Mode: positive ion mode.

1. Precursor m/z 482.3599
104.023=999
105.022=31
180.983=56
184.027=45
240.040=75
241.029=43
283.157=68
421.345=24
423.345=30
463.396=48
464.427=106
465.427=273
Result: Composition C24H53NO6P+; not identified further. A better scan would help confirm this. tR 1244 s.

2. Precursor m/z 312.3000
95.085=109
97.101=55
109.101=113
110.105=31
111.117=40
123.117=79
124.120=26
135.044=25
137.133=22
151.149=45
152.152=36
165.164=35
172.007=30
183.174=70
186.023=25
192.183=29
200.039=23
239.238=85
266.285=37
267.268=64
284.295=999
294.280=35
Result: Ranked ion formulas (unconfirmed): C18H38N3O+ (score 0.46, explains 73%). Small ions: 123.117 C9H15+, 109.101 C8H13+, 97.101 C7H13+, 95.085 C7H11+. tR 1194 s.

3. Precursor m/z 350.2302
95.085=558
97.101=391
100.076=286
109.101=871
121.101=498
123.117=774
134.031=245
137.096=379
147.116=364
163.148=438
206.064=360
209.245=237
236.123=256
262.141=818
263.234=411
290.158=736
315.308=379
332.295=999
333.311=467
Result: Small ions: 163.148 C12H19+, 123.117 C9H15+, 121.101 C9H13+, 109.101 C8H13+, 95.085 C7H11+. tR 1306 s.

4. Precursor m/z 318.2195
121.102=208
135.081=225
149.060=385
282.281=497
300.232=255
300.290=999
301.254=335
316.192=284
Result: Small ions: 135.081 C9H11O+, 121.102 C9H13+. tR 1281 s.

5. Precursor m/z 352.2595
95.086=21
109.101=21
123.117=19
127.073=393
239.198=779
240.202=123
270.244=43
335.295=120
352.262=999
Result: Composition C22H35NNaO+; not identified further. This ion alone may not settle the call. tR 1319 s.

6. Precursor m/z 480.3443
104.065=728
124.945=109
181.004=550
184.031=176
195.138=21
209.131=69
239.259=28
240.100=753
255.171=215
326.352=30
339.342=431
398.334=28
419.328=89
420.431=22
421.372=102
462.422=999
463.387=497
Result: Composition C24H51NO6P+; not identified further. A better scan would help confirm this. tR 1242 s.

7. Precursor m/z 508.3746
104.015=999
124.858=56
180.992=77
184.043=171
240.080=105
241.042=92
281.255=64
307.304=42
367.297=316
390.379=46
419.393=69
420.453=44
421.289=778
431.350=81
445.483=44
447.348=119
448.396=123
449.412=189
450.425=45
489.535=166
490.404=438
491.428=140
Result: Ion formula probably C26H55NO6P+. Much of the strong signal is not assigned to this ion. tR 1295 s.

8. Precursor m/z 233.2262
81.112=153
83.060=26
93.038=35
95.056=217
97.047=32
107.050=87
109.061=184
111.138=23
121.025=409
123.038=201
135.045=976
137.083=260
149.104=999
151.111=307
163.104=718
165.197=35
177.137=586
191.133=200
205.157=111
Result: Composition C17H29+; not identified further. A better scan would help confirm this. Much of the strong signal is not assigned to this ion. tR 1326 s.

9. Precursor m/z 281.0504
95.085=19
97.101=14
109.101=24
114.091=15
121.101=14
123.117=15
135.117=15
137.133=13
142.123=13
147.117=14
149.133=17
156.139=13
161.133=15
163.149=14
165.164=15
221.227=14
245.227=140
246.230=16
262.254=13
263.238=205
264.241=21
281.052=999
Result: Unassigned. tR 1221 s.

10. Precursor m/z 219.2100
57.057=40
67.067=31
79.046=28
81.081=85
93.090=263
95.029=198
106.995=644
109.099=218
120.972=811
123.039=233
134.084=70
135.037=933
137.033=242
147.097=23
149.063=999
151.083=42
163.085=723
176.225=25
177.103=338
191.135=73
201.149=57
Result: Composition C16H27+; not identified further. A better scan would help confirm this. Much of the strong signal is not assigned to this ion. tR 1293 s.

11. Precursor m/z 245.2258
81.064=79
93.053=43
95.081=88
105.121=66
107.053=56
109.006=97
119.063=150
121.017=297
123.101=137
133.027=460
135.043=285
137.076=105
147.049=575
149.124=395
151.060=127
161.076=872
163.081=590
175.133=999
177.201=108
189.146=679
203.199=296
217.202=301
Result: Ion formula probably C18H29+. May be an in-source fragment. Much of the strong signal is not assigned to this ion. tR 1279 s.

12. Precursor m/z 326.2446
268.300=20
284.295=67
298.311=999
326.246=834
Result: Composition C20H33NNaO+; not identified further. This ion alone may not settle the call. tR 1207 s.

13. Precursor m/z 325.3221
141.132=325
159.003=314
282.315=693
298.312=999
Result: Ion formula probably C20H41N2O+. A better scan would help confirm this. tR 1290 s.

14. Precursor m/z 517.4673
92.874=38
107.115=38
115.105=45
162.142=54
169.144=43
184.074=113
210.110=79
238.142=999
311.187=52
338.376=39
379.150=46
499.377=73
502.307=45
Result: Ion formula probably C31H62N2NaO2+. This ion alone may not settle the call. tR 1205 s.

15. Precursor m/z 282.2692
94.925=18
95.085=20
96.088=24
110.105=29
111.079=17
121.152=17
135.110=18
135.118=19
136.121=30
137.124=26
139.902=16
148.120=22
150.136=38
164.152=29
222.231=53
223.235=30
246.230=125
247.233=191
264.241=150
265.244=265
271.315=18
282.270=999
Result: Neutral losses: NH3 to 265.244, H2O + NH3 to 247.233. tR 1286 s.

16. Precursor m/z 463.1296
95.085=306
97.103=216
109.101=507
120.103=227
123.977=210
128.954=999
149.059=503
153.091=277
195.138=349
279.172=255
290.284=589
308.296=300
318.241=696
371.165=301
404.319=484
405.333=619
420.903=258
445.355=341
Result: Small ions: 153.091 C9H13O2+, 109.101 C8H13+, 95.085 C7H11+. tR 1224 s.

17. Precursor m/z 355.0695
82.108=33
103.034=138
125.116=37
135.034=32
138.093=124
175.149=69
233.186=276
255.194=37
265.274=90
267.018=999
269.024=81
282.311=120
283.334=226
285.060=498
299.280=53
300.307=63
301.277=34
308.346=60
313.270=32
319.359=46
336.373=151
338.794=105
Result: Likely siloxane background ion. A better scan would help confirm this. tR 1224 s.

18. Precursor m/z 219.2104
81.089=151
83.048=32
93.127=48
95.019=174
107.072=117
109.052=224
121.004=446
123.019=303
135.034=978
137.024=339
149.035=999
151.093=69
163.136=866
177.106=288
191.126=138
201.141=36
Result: Composition C16H27+; not identified further. A better scan would help confirm this. Much of the strong signal is not assigned to this ion. tR 1231 s.

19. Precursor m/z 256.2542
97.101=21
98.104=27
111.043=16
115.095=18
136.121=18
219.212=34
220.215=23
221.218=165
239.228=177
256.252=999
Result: Neutral losses: NH3 to 239.228, H2O + NH3 to 221.218. tR 1234 s.

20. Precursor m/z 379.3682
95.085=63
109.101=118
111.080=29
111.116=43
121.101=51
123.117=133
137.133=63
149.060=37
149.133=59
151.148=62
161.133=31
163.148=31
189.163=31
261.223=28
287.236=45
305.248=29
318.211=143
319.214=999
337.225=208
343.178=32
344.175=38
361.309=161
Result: Small ions: 151.148 C11H19+, 137.133 C10H17+, 123.117 C9H15+, 109.101 C8H13+, 95.085 C7H11+. tR 1321 s.

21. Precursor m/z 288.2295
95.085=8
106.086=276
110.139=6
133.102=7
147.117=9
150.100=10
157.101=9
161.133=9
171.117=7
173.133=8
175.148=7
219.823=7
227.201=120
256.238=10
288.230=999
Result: Composition C17H31NNaO+; not identified further. This ion alone may not settle the call. tR 1202 s.

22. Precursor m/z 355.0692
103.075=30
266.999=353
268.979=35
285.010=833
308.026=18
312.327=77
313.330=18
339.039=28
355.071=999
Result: Likely siloxane background ion. tR 1312 s.

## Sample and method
Sample origin: Homo sapiens
Acquired on: LTQ Orbitrap Velos
Study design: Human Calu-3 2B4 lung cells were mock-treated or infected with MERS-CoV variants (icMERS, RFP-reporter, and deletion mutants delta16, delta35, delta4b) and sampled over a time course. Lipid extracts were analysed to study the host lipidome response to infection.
Material: Calu-3 2B4 cells
Treatment: MERS-CoV delta4b mutant infection
Time: 12 hours
Method: lipidomics, positive mode
Study: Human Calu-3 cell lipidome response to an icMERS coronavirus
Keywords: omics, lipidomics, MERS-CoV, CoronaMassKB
